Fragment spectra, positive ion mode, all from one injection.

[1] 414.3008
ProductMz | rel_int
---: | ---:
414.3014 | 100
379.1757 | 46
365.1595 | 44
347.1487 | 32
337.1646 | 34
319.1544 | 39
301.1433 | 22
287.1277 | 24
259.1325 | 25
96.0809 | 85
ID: Tentative composition C26H40NO3+. Some main peaks are unassigned, so the spectrum may be mixed. tR 8.0 min.

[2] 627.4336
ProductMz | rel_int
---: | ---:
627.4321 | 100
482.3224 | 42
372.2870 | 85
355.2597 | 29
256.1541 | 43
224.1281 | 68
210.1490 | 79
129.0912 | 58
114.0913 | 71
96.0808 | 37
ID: [M+H]+ of C32H58N4O8; a weak lead is COC(=O)CCCCCNC(=O)CCCCCNC(=O)CCCCCNC(=O)CCCCCNC(=O)CCCCC(=O)OC or something close to it. Class: Fatty Acyls. tR 6.8 min.
Structure candidates for C32H58N4O8 [M+H]+, most likely first: 9% COC(=O)CCCCCNC(=O)CCCCC(=O)NCCCCCCNC(=O)CCCCC(=O)NCCCCCC(=O)OC (in silico) | 5% COC(=O)CCCCCNC(=O)CCCCCNC(=O)CCCCCNC(=O)CCCCCNC(=O)CCCCC(=O)OC | 86% not listed

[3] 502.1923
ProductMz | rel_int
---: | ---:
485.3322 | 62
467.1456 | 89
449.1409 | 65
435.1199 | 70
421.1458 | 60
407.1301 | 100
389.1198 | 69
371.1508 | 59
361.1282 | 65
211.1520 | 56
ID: Tentative composition C22H32NO12+. tR 5.3 min.

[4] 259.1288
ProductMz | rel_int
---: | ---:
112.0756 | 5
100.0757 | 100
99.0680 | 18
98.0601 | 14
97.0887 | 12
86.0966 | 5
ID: Likely formula C11H18N2O5 ([M+H]+, ion C11H19N2O5+). tR 4.9 min.

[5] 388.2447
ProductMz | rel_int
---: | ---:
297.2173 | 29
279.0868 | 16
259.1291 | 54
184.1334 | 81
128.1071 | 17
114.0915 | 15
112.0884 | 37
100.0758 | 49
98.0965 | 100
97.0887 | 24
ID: By mass alone: 114.0915 C6H12NO+, 98.0965 C6H12N+. Ranked ion formulas (unconfirmed): C18H34N3O6+ (score 0.11, explains 78%). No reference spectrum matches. tR 7.4 min.

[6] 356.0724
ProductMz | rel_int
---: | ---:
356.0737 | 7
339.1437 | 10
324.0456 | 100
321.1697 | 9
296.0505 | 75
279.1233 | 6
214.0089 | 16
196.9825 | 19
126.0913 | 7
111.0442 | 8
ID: Neutral losses: CH4O to 324.0456, C2H4O2 to 296.0505. Ranked ion formulas (unconfirmed): C13H14N3O9+ (score 0.38, explains 60%). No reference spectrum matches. tR 8.0 min.

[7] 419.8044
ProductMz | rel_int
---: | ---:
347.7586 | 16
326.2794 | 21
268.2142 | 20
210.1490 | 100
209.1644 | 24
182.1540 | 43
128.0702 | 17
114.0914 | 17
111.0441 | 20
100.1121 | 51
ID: By mass alone: 100.1121 C6H14N+. Formula: undetermined. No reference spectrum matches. tR 5.9 min.

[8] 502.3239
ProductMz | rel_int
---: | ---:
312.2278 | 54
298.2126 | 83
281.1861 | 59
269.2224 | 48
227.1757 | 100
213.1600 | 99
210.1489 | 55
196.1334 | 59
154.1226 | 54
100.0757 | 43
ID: Formula: undetermined. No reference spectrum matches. tR 5.9 min.

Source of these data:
Source given for the study: environmental samples
Mass spectrometer: Q Exactive
Preparation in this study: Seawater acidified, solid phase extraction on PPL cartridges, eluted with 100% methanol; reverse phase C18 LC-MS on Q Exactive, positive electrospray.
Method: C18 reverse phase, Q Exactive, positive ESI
Extract: solid phase extraction (PPL), methanol
Material: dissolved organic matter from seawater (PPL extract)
Study: Lab ETNP 2017 and 2018
Tags: DOM, marine metabolomes
